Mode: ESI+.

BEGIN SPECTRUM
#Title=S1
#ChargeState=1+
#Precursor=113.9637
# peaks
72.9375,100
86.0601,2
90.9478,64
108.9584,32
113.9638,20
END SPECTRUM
Likely iron adduct ion: FeC2H4NO+. Estimated probability 0.97. tR 1.5 min.

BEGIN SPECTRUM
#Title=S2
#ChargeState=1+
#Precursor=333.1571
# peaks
83.0606,50 = C4H7N2+
84.0445,22 = C4H6NO+
84.0811,9 = C5H10N+
86.0966,12 = C5H12N+
101.0713,11 = C4H9N2O+
130.0652,100 = C9H8N+
132.0808,18 = C9H10N+
142.0863,23 = C7H12NO2+
146.0603,18 = C9H8NO+
153.0663,7 = C7H9N2O2+
156.1028,6 = C8H14NO2+
157.0763,81 = C10H9N2+
158.0604,26 = C10H8NO+
159.0919,11 = C10H11N2+
160.0759,63 = C10H10NO+
175.0867,33 = C10H11N2O+
187.0871,7 = C11H11N2O+
188.0709,63 = C11H10NO2+
188.0918,29 = C8H14NO4+
205.0973,27 = C11H13N2O2+
241.1341,17 = C15H17N2O+ (loss of CH4N2O3)
269.1395,8 = C15H17N4O+ (loss of CH2O2 + H2O)
270.1236,37 = C15H16N3O2+ (loss of CH5NO2)
280.1091,6 = C16H14N3O2+ (loss of 2 H2O + NH3)
287.1393,54
289.1550,7
315.1453,91 = C16H19N4O3+ (loss of H2O)
316.1295,26 = C16H18N3O4+ (loss of NH3)
END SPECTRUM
Tentative composition C16H21N4O4+. This scan alone may not settle the call. Estimated probability 0.65. tR 1.7 min.
Structure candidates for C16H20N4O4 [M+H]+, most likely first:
- Glutaminyl-tryptophan, NC(=O)CCC(N)C(=O)NC(Cc1c[nH]c2ccccc12)C(=O)O: 0.40
- not listed: 0.60

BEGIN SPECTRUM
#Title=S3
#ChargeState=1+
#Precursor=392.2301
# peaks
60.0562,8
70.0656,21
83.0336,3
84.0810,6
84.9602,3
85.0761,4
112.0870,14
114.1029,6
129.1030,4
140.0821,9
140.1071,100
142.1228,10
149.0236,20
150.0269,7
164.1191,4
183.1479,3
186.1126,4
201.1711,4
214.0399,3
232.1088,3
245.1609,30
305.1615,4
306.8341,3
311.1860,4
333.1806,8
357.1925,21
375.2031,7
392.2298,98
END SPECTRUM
Losses from the precursor: H2O + NH3 to 357.1925. Fragments with one fitting formula: 142.1228 C8H16NO+, 140.1071 C8H14NO+, 140.0821 C6H10N3O+, 114.1029 C5H12N3+, 112.0870 C5H10N3+, 84.0810 C5H10N+, 70.0656 C4H8N+. Often a marker: 70.0656 (proline immonium); isomers are possible. Tentative formulas, best first: C19H30N5O4+, score 0.36. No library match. tR 1.4 min.

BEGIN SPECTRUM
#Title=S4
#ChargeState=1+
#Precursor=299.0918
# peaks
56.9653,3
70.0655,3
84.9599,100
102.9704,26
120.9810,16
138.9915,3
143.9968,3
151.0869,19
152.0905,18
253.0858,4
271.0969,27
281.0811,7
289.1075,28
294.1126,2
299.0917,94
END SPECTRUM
Likely calcium adduct ion: CaC11H19N2O5+. Estimated probability 0.66. tR 1.4 min.

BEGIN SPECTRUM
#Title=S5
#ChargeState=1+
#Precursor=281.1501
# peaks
69.0339,1
70.0657,1
84.0810,4 = C5H10N+
84.9599,12
99.0440,1
99.0919,2 = C5H11N2+
100.0946,1
102.9704,3
120.0808,1
120.9812,3
130.0504,1
130.0864,1
147.0919,38 = C9H11N2+
147.1124,2 = C6H15N2O2+
182.0814,1
183.0851,1
271.0968,2
281.1500,100 = C14H21N2O4+ precursor
END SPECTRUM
Tentative composition C14H21N2O4+. Another ion of the same compound would help confirm this. Estimated probability 0.58. tR 1.3 min.

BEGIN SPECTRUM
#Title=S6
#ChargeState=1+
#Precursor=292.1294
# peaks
60.0449,18 = C2H6NO+
70.0291,3
115.0503,11 = C4H7N2O2+
130.0652,8 = C9H8N+
132.0809,11 = C9H10N+
144.0810,3
146.0602,12 = C9H8NO+
159.0919,7 = C10H11N2+
187.0867,4
188.0708,100 = C11H10NO2+
205.0974,48 = C11H13N2O2+ (loss of C3H5NO2)
245.0925,3
246.1241,11 = C13H16N3O2+ (loss of CH2O2)
274.1187,3
292.1295,16 = C14H18N3O4+ precursor
END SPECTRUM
[M+H]+ of C14H17N3O4; probably NC(CO)C(=O)NC(Cc1c[nH]c2ccccc12)C(=O)O or a near isomer. Likely class: Carboxylic acids and derivatives. Estimated probability 0.74. tR 1.4 min.
Structure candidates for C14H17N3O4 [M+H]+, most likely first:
- NC(CO)C(=O)NC(Cc1c[nH]c2ccccc12)C(=O)O: 0.74
- not listed: 0.26

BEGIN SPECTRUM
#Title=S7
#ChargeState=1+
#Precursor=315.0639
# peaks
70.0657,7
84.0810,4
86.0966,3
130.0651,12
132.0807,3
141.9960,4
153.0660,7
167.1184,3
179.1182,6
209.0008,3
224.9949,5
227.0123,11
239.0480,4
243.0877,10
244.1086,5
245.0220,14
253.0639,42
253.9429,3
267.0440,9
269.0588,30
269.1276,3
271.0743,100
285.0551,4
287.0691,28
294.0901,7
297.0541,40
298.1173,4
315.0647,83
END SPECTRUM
Losses from the precursor: H2O to 297.0541, CO to 287.0691, CO2 to 271.0743, CH2O2 to 269.0588. Fragments with one fitting formula: 153.0660 C7H9N2O2+, 130.0651 C9H8N+, 70.0657 C4H8N+. Tentative formulas, best first: C12H15N2O6S+, score 0.26. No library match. tR 1.4 min.

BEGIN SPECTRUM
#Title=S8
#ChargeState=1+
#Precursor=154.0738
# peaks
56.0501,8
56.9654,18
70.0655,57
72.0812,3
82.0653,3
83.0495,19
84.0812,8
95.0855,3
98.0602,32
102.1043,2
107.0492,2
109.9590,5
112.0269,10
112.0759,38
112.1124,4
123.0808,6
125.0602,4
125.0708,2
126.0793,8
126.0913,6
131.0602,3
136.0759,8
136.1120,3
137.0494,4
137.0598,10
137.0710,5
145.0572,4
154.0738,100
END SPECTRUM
Losses from the precursor: CO to 126.0793, C3H6 to 112.0269. Fragments with one fitting formula: 137.0710 C7H9N2O+, 125.0602 C7H9O2+, 112.0759 C6H10NO+, 98.0602 C5H8NO+, 84.0812 C5H10N+, 83.0495 C5H7O+. Formula: undetermined. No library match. tR 1.4 min.

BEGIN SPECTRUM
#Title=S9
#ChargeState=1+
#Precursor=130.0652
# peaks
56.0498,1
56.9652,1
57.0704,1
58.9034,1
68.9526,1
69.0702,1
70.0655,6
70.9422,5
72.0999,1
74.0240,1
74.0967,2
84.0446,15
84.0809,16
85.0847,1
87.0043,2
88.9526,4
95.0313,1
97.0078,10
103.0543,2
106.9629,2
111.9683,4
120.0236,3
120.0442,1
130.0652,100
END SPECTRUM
Tentative composition C9H8N+. tR 1.6 min.

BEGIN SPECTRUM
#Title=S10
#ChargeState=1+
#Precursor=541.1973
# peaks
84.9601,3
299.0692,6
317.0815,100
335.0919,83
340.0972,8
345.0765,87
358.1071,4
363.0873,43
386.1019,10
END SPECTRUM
Tentative formulas, best first: C31H29N2O7+, score 0.65. If right, neutral C31H28N2O7, [M+H]+. Assuming C31H29N2O7+: assigned ions: 386.1019 C23H16NO5+, 363.0873 C21H15O6+, 345.0765 C21H13O5+, 340.0972 C22H14NO3+, 335.0919 C20H15O5+, 317.0815 C20H13O4+. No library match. tR 1.4 min.

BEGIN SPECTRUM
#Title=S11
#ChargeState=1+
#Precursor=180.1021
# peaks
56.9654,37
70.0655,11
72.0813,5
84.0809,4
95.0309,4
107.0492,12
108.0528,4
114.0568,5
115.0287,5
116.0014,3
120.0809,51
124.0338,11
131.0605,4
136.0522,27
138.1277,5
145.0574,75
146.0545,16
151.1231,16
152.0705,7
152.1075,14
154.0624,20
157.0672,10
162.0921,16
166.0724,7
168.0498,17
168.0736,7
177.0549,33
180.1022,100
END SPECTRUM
Likely formula C10H13NO2 ([M+H]+, ion C10H14NO2+). tR 1.4 min.

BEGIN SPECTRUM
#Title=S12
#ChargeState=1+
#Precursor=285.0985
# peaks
69.0703,1
70.0655,2 = C4H8N+
84.0445,1
84.0810,2
86.0967,1
116.0704,1
120.0807,2 = C8H10N+
129.1020,1
146.0842,1
156.0680,1
159.0919,2 = C10H11N2+
170.1291,2
171.0920,4 = C11H11N2+
185.0944,1
186.1026,4 = C11H12N3+ (loss of C3HNO3)
214.0977,20 = C12H12N3O+ (loss of C2HNO2)
216.1132,3
222.1601,1
230.0939,1
232.1084,3
242.0930,2 = C13H12N3O2+ (loss of HNCO)
257.1034,1 = C13H13N4O2+ (loss of CO)
260.1033,14
268.0959,1
285.0985,100 = C14H13N4O3+ precursor
END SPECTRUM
Tentative composition C14H13N4O3+. Another ion of the same compound would help confirm this. Estimated probability 0.54. tR 1.8 min.

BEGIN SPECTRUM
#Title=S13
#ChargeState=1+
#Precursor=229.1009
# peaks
70.0655,9 = C4H8N+
104.0529,2
125.0710,19 = C6H9N2O+
153.0662,2
153.1024,10 = C8H13N2O+ (loss of C2H4OS)
181.0973,100 = C9H13N2O2+ (loss of CH4S)
197.0917,2
229.1006,15 = C10H17N2O2S+ precursor
END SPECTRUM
[M+H]+ of C10H16N2O2S; a weak lead is cyclo(methionylpropyl), CSCCC1NC(=O)C2CCCN2C1=O or something close to it. Estimated probability 0.59. tR 1.7 min.
Structure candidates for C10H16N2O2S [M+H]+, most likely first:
- cyclo(methionylpropyl), CSCCC1NC(=O)C2CCCN2C1=O: 0.59
- not listed: 0.41

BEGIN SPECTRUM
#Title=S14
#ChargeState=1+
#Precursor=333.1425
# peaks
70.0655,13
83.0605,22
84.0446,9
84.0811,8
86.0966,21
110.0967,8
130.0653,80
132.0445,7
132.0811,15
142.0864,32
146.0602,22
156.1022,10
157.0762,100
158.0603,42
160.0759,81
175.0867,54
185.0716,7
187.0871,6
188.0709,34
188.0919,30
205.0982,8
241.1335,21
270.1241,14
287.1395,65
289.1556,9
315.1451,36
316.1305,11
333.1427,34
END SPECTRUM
Fragments with one fitting formula: 157.0762 C10H9N2+, 156.1022 C8H14NO2+, 142.0864 C7H12NO2+, 132.0811 C9H10N+, 130.0653 C9H8N+, 110.0967 C7H12N+, 86.0966 C5H12N+, 84.0811 C5H10N+, 84.0446 C4H6NO+, 83.0605 C4H7N2+, 70.0655 C4H8N+. Often a marker: 130.0653 (indole methylene), 86.0966 (leucine or isoleucine immonium); isomers are possible. Formula: undetermined. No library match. tR 1.6 min.

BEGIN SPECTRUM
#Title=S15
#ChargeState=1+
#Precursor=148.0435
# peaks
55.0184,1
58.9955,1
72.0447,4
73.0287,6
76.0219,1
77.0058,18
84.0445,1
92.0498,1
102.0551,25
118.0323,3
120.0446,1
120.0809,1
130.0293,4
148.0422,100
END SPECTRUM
Losses from the precursor: CH2O to 118.0323. Fragments with one fitting formula: 102.0551 C4H8NO2+, 84.0445 C4H6NO+, 73.0287 C3H5O2+, 72.0447 C3H6NO+. Formula: undetermined. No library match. tR 1.8 min.

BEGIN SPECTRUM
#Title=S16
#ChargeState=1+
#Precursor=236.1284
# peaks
70.0655,15 = C4H8N+
71.0688,7
84.0810,100 = C5H10N+
130.0288,2
152.0569,27
192.0115,10
218.1037,3
236.1300,31 = C13H18NO3+ precursor
END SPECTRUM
Likely formula C13H17NO3 ([M+H]+, ion C13H18NO3+). Estimated probability 0.90. tR 1.9 min.

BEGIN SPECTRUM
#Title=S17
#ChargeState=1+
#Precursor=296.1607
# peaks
70.0655,2
82.0653,2
84.0807,4
99.0918,63 = C5H11N2+
126.0914,5 = C7H12NO+
127.0869,6 = C6H11N2O+
135.0920,2
153.1024,100 = C8H13N2O+
154.0861,9 = C8H12NO2+
155.0810,2
164.0933,30
296.1611,78 = C14H22N3O4+ precursor
END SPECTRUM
Tentative composition C14H22N3O4+. Estimated probability 0.59. tR 1.5 min.

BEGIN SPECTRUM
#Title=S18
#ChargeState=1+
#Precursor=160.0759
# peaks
55.0547,2
83.0857,2
97.1014,2
100.1122,85
113.9638,6
115.0542,3
117.0573,4
118.0652,85 = C8H8N+ (loss of C2H2O)
130.0651,3
131.0732,4
131.9743,4
132.0445,10 = C8H6NO+ (loss of C2H4)
132.0809,52 = C9H10N+ (loss of CO)
142.0653,6 = C10H8N+ (loss of H2O)
160.0759,100 = C10H10NO+ precursor
END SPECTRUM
[M+H]+ of C10H9NO, probably Indole-3-acetaldehyde, O=CCc1c[nH]c2ccccc12. Likely class: Indoles and derivatives. Estimated probability 0.71. tR 1.7 min.
Structure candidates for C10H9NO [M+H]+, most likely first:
- Indole-3-acetaldehyde, O=CCc1c[nH]c2ccccc12: 0.71
- not listed: 0.29

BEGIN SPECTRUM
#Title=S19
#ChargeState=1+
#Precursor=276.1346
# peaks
84.0809,4 = C5H10N+
99.0554,9 = C4H7N2O+
120.0807,2
130.0650,7 = C9H8N+
132.0804,4 = C9H10N+
146.0601,12 = C9H8NO+
159.0922,5 = C10H11N2+
187.0867,4 = C11H11N2O+ (loss of C3H7NO2)
188.0708,100 = C11H10NO2+ (loss of C3H8N2O)
205.0974,55 = C11H13N2O2+ (loss of C3H5NO)
230.1290,5 = C13H16N3O+ (loss of CH2O2)
276.1341,13 = C14H18N3O3+ precursor
END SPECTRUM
[M+H]+ of C14H17N3O3; probably Alanyl-tryptophan, CC(N)C(=O)NC(Cc1c[nH]c2ccccc12)C(=O)O or a near isomer. Likely class: Carboxylic acids and derivatives. Estimated probability 0.74. tR 1.6 min.
Structure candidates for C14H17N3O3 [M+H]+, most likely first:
- Alanyl-tryptophan, CC(N)C(=O)NC(Cc1c[nH]c2ccccc12)C(=O)O: 0.74
- not listed: 0.26

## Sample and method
Source given for the study: Bacteria
Instrument: Q Exactive
Treatment: iron added
Strain: JB182
Study: Cheese culture extracts 20190516
